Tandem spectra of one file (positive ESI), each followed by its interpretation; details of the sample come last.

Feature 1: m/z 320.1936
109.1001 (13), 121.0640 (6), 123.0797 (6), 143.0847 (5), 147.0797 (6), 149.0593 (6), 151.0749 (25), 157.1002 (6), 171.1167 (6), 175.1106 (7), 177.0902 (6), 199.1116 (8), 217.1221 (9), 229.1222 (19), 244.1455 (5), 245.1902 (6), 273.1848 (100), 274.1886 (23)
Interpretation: Ion formula probably C19H27O4+. What was isolated is the M+1 isotope of that ion. Confidence 0.86. Eluted at 285 s.

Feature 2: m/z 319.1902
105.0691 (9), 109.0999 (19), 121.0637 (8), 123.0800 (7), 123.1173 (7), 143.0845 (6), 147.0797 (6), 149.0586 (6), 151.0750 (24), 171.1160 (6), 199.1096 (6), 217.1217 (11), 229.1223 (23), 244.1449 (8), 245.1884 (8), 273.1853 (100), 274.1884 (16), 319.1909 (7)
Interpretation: C19H27O4+; most likely C19H26O4 as [M+H]+. No structure assigned. Confidence 0.77. Eluted at 286 s.
Annotated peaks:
319.1909: C19H27O4+ (precursor)
273.1853: C18H25O2+ (loss of CH2O2)
245.1884: C17H25O+ (loss of C2H2O3)
229.1223: C15H17O2+ (loss of C4H10O2)
217.1217: C14H17O2+
199.1096: C14H15O+
171.1160: C13H15+
151.0750: C9H11O2+
149.0586: C9H9O2+
147.0797: C10H11O+
143.0845: C11H11+
123.0800: C8H11O+
121.0637: C8H9O+
109.0999: C8H13+
105.0691: C8H9+

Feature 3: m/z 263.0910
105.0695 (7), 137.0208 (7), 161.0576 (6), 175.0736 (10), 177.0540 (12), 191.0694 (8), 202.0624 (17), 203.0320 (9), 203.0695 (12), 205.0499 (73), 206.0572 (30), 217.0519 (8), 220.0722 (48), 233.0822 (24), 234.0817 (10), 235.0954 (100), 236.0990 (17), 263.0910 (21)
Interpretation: C14H15O5+; most likely C14H14O5 as [M+H]+. No structure assigned. Confidence 0.82. Eluted at 285 s.
Annotated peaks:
263.0910: C14H15O5+ (precursor)
235.0954: C13H15O4+ (loss of CO)
220.0722: C12H12O4+•
206.0572: C11H10O4+•
203.0695: C12H11O3+ (loss of C2H4O2)
203.0320: C11H7O4+ (loss of C3H8O)
202.0624: C12H10O3+•
191.0694: C11H11O3+ (loss of C3H4O2)
177.0540: C10H9O3+ (loss of C4H6O2)
175.0736: C11H11O2+ (loss of C3H4O3)
161.0576: C10H9O2+
105.0695: C8H9+

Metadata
Species: Atrocalyx asturiensis
Mass spectrometer: impact HD
Preparation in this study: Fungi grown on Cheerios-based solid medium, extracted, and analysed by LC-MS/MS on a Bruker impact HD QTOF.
Medium: Cheerios-based medium
Material: fungal culture extract
Project: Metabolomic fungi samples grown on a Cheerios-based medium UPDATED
